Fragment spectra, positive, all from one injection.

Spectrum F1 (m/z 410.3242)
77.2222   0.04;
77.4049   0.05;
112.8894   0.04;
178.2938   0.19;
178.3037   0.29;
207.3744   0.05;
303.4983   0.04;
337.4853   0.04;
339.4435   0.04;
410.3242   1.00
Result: The ion is C22H45NNaO4+. This ion alone may not settle the call. Eluted at 10.4 min.

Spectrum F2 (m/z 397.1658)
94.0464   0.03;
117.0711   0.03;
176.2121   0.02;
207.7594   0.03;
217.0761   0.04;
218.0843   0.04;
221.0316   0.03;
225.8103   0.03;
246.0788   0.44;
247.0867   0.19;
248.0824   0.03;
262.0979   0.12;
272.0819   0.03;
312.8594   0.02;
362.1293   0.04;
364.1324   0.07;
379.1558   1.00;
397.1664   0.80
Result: C24H21N4O2+; most likely C24H20N4O2 as [M+H]+. No structure assigned. Eluted at 9.3 min.
Fragment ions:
- 217.0761: C15H9N2+
- 246.0788: C16H10N2O+•
- 247.0867: C16H11N2O+
- 262.0979: C16H12N3O+
- 379.1558: C24H19N4O+
- 397.1664: C24H21N4O2+ (precursor)

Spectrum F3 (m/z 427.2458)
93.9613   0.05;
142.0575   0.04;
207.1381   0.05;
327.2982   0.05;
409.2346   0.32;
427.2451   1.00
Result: C24H36NaO5+; most likely C24H36O5 as [M+Na]+. No structure assigned. Eluted at 10.5 min.
Fragment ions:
- 207.1381: C13H19O2+
- 409.2346: C24H34NaO4+
- 427.2451: C24H36NaO5+ (precursor)

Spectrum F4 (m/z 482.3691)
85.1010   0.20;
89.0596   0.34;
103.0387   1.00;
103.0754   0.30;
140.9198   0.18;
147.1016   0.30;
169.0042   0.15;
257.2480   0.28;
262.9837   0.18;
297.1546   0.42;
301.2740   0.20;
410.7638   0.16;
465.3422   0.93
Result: Tentatively 3,6,9,12,15,18-Hexaoxatriacontanoic acid, CCCCCCCCCCCCOCCOCCOCCOCCOCCOCC(=O)O or a related isomer (C24H48O8, [M+NH4]+). Eluted at 10.9 min.
Ranked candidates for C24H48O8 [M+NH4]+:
- 3,6,9,12,15,18-Hexaoxatriacontanoic acid, CCCCCCCCCCCCOCCOCCOCCOCCOCCOCC(=O)O (0.69)
- something else (0.31)
Fragment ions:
- 85.1010: C6H13+
- 89.0596: C4H9O2+
- 103.0387: C4H7O3+
- 103.0754: C5H11O2+
- 147.1016: C7H15O3+
- 257.2480: C16H33O2+
- 297.1546: C12H25O8+
- 301.2740: C18H37O3+
- 465.3422: C24H49O8+

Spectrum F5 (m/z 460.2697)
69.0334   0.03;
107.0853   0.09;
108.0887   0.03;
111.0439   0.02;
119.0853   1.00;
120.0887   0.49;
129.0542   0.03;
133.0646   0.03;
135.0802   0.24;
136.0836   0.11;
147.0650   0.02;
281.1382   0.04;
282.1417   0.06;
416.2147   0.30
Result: Small ions: 135.0802 C9H11O+, 119.0853 C9H11+, 107.0853 C8H11+. No formula scored well. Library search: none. Eluted at 10.0 min.

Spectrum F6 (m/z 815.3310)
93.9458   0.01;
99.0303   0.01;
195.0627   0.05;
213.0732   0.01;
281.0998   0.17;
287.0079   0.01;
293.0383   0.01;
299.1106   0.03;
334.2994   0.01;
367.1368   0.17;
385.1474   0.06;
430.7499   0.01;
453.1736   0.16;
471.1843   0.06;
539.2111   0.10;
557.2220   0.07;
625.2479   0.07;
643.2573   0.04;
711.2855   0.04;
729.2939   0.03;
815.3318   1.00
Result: [M+Na]+ of C36H56O19, probably CC(O)CC(=O)OC(C)CC(=O)OC(C)CC(=O)OC(C)CC(=O)OC(C)CC(=O)OC(C)CC(=O)OC(C)CC(=O)OC(C)CC(=O)OC(C)CC(=O)O. Likely class: Carboxylic acids and derivatives. Eluted at 8.7 min.
Ranked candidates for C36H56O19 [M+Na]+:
- CC(O)CC(=O)OC(C)CC(=O)OC(C)CC(=O)OC(C)CC(=O)OC(C)CC(=O)OC(C)CC(=O)OC(C)CC(=O)OC(C)CC(=O)OC(C)CC(=O)O (0.79)
- something else (0.21)
Fragment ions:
- 195.0627: C8H12NaO4+
- 213.0732: C8H14NaO5+
- 281.0998: C12H18NaO6+
- 299.1106: C12H20NaO7+
- 367.1368: C16H24NaO8+
- 385.1474: C16H26NaO9+
- 453.1736: C20H30NaO10+
- 539.2111: C26H35O12+
- 557.2220: C26H37O13+
- 625.2479: C30H41O14+
- 711.2855: C34H47O16+
- 815.3318: C36H56NaO19+ (precursor)

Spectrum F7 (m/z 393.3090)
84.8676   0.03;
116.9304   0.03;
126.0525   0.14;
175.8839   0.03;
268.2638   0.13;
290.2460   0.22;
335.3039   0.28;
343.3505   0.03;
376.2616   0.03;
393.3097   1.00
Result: [M+Na]+ of C21H42N2O3; probably Myristamidopropyl betaine, CCCCCCCCCCCCCC(=O)NCCC[N+](C)(C)CC(=O)[O-] or a near isomer. Likely class: Carboxylic acids and derivatives. Eluted at 10.3 min.
Ranked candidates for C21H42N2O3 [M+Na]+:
- Myristamidopropyl betaine, CCCCCCCCCCCCCC(=O)NCCC[N+](C)(C)CC(=O)[O-] (0.73)
- something else (0.27)
Fragment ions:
- 126.0525: C4H9NNaO2+
- 268.2638: C17H34NO+
- 290.2460: C17H33NNaO+
- 335.3039: C19H40N2NaO+
- 393.3097: C21H42N2NaO3+ (precursor)

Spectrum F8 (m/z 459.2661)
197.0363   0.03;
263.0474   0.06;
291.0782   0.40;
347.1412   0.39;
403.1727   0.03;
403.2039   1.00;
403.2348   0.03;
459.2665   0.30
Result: Best ion formula, uncertain: C27H40O4P+. Eluted at 10.6 min.
Fragment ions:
- 263.0474: C13H12O4P+
- 291.0782: C15H16O4P+
- 347.1412: C19H24O4P+
- 403.2039: C23H32O4P+
- 459.2665: C27H40O4P+ (precursor)

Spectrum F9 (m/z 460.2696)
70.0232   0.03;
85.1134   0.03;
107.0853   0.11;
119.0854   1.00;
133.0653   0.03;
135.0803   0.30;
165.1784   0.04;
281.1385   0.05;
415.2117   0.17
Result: Losses from the precursor: C2H7N to 415.2117. Tentative formulas, best first: C26H38NO6+ (score 0.83, explains 77%). Under C26H38NO6+: main product ions: 415.2117 C24H31O6+, 281.1385 C15H21O5+, 135.0803 C9H11O+, 119.0854 C9H11+, 107.0853 C8H11+. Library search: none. Eluted at 10.3 min.

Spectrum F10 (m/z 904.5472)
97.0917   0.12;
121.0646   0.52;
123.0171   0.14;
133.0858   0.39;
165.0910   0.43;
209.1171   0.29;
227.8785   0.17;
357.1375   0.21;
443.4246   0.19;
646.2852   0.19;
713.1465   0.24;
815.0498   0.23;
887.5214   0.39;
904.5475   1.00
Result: Losses from the precursor: NH3 to 887.5214. Small ions: 165.0910 C10H13O2+, 133.0858 C6H13O3+, 121.0646 C8H9O+. Possible markers: 133.0858 (polyethylene glycol unit). No formula scored well. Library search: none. Eluted at 8.5 min.

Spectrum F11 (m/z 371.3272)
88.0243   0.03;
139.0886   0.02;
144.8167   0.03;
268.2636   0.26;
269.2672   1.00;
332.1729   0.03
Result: Best ion formula, uncertain: C21H43N2O3+. This ion alone may not settle the call. Much of the strong signal is not assigned to this ion. Eluted at 10.3 min.

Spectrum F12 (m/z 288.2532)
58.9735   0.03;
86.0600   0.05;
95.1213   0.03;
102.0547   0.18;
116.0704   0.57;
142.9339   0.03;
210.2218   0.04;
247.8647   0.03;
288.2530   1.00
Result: [M+H]+ of C16H33NO3; probably 2-(dodecylamino)-3-hydroxybutanoic acid, CCCCCCCCCCCCNC(C(=O)O)C(C)O or a near isomer. Eluted at 9.6 min.
Ranked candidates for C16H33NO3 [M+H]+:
- 2-(dodecylamino)-3-hydroxybutanoic acid, CCCCCCCCCCCCNC(C(=O)O)C(C)O (0.34)
- 3-[2-hydroxydodecyl(methyl)amino]propanoic acid, CCCCCCCCCCC(O)CN(C)CCC(=O)O (0.06)
- something else (0.60)
Fragment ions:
- 86.0600: C4H8NO+
- 102.0547: C4H8NO2+
- 116.0704: C5H10NO2+
- 210.2218: C14H28N+
- 288.2530: C16H34NO3+ (precursor)

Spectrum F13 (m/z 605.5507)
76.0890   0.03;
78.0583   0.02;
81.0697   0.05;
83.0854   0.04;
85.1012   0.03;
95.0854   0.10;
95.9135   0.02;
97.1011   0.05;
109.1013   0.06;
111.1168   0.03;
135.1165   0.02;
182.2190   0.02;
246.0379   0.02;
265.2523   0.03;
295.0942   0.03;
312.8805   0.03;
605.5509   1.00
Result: Best ion formula, uncertain: C39H73O4+. Eluted at 10.8 min.
Fragment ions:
- 81.0697: C6H9+
- 83.0854: C6H11+
- 85.1012: C6H13+
- 95.0854: C7H11+
- 97.1011: C7H13+
- 109.1013: C8H13+
- 111.1168: C8H15+
- 135.1165: C10H15+
- 265.2523: C18H33O+
- 605.5509: C39H73O4+ (precursor)

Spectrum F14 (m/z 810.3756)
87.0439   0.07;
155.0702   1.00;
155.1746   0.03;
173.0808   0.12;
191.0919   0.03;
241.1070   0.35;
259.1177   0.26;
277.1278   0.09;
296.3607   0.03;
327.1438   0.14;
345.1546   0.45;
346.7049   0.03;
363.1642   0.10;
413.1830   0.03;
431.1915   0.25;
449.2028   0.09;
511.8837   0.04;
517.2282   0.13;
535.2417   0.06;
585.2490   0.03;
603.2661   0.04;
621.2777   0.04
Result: [M+NH4]+ of C36H56O19, probably CC(O)CC(=O)OC(C)CC(=O)OC(C)CC(=O)OC(C)CC(=O)OC(C)CC(=O)OC(C)CC(=O)OC(C)CC(=O)OC(C)CC(=O)OC(C)CC(=O)O. Eluted at 8.7 min.
Ranked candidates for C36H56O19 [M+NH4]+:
- CC(O)CC(=O)OC(C)CC(=O)OC(C)CC(=O)OC(C)CC(=O)OC(C)CC(=O)OC(C)CC(=O)OC(C)CC(=O)OC(C)CC(=O)OC(C)CC(=O)O (0.74)
- something else (0.26)
Fragment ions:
- 87.0439: C4H7O2+
- 155.0702: C8H11O3+
- 173.0808: C8H13O4+
- 241.1070: C12H17O5+
- 259.1177: C12H19O6+
- 277.1278: C12H21O7+
- 327.1438: C16H23O7+
- 345.1546: C16H25O8+
- 363.1642: C16H27O9+
- 431.1915: C20H31O10+
- 517.2282: C24H37O12+

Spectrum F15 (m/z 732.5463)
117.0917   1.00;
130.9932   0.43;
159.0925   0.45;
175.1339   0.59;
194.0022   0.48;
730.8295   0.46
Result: Best ion formula, uncertain: C36H78NO13+. A better scan would help confirm this. Much of the strong signal is not assigned to this ion. Eluted at 10.6 min.

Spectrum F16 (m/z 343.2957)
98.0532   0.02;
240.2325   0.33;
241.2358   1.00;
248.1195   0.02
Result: The ion is C19H39N2O3+. A better scan would help confirm this. Much of the strong signal is not assigned to this ion. Eluted at 9.3 min.

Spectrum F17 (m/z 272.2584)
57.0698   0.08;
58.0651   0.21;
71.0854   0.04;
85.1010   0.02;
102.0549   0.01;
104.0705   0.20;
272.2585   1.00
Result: [M+H]+ of C16H33NO2; probably 2-(Dodecyldimethylammonio)acetate, CCCCCCCCCCCC[N+](C)(C)CC(=O)[O-] or a near isomer. Eluted at 9.5 min.
Ranked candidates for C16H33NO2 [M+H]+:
- 2-(Dodecyldimethylammonio)acetate, CCCCCCCCCCCC[N+](C)(C)CC(=O)[O-] (0.82)
- something else (0.18)
Fragment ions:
- 57.0698: C4H9+
- 58.0651: C3H8N+
- 71.0854: C5H11+
- 85.1010: C6H13+
- 104.0705: C4H10NO2+
- 272.2585: C16H34NO2+ (precursor)

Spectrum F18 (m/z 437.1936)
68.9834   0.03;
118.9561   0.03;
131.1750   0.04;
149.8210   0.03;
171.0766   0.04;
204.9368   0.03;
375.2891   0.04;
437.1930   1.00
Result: The ion is C24H30NaO6+. A better scan would help confirm this. Eluted at 10.4 min.

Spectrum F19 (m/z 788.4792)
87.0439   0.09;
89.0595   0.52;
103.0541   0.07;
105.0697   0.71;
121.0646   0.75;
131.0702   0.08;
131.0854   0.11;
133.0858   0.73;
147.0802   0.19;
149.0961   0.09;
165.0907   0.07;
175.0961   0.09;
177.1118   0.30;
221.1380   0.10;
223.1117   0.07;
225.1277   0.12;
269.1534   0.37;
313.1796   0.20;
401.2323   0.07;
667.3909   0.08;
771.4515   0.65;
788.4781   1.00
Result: C40H70NO14+; most likely C40H66O14 as [M+NH4]+. No structure assigned. Eluted at 10.2 min.
Fragment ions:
- 87.0439: C4H7O2+
- 89.0595: C4H9O2+
- 103.0541: C8H7+
- 105.0697: C8H9+
- 121.0646: C8H9O+
- 131.0702: C6H11O3+
- 131.0854: C10H11+
- 133.0858: C6H13O3+
- 147.0802: C10H11O+
- 149.0961: C10H13O+
- 165.0907: C10H13O2+
- 175.0961: C8H15O4+
- 177.1118: C8H17O4+
- 221.1380: C10H21O5+
- 223.1117: C16H15O+
- 225.1277: C16H17O+
- 269.1534: C18H21O2+
- 313.1796: C20H25O3+
- 401.2323: C24H33O5+
- 667.3909: C32H59O14+
- 771.4515: C40H67O14+
- 788.4781: C40H70NO14+ (precursor)

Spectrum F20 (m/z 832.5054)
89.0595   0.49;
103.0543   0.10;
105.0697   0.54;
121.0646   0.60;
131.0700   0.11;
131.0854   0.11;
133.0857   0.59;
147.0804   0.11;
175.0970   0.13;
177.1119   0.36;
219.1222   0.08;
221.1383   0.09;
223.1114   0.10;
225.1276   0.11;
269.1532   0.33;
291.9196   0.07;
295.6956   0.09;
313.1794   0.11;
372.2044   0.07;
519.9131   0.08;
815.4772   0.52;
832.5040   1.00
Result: C42H74NO15+; most likely C42H70O15 as [M+NH4]+. No structure assigned. Eluted at 10.2 min.
Fragment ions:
- 89.0595: C4H9O2+
- 103.0543: C8H7+
- 105.0697: C8H9+
- 121.0646: C8H9O+
- 131.0700: C6H11O3+
- 131.0854: C10H11+
- 133.0857: C6H13O3+
- 147.0804: C10H11O+
- 175.0970: C8H15O4+
- 177.1119: C8H17O4+
- 219.1222: C10H19O5+
- 221.1383: C10H21O5+
- 223.1114: C16H15O+
- 225.1276: C16H17O+
- 269.1532: C18H21O2+
- 313.1794: C20H25O3+
- 815.4772: C42H71O15+
- 832.5040: C42H74NO15+ (precursor)

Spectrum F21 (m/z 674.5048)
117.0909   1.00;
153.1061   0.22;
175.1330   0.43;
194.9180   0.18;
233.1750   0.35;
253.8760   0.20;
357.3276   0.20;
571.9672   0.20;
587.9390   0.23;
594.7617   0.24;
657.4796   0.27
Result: [M+NH4]+ of C33H68O12, probably PPG (11), CC(O)COC(C)COC(C)COC(C)COC(C)COC(C)COC(C)COC(C)COC(C)COC(C)COC(C)CO. Eluted at 10.2 min.
Ranked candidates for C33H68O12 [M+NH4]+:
- PPG (11), CC(O)COC(C)COC(C)COC(C)COC(C)COC(C)COC(C)COC(C)COC(C)COC(C)COC(C)CO (0.81)
- something else (0.19)
Fragment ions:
- 117.0909: C6H13O2+
- 175.1330: C9H19O3+
- 233.1750: C12H25O4+

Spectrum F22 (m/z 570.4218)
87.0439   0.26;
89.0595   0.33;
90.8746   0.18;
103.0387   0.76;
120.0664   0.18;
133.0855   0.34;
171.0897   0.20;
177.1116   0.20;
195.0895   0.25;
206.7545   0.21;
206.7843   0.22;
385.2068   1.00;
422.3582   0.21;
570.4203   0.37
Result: Best ion formula, uncertain: C28H60NO10+. The call may need more than this one scan. Eluted at 10.9 min.
Fragment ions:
- 87.0439: C4H7O2+
- 89.0595: C4H9O2+
- 103.0387: C4H7O3+
- 133.0855: C6H13O3+
- 177.1116: C8H17O4+
- 195.0895: C10H13NO3+•
- 385.2068: C16H33O10+
- 570.4203: C28H60NO10+ (precursor)

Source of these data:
Acquired on: Orbitrap Fusion Lumos
Run type: blank
Method: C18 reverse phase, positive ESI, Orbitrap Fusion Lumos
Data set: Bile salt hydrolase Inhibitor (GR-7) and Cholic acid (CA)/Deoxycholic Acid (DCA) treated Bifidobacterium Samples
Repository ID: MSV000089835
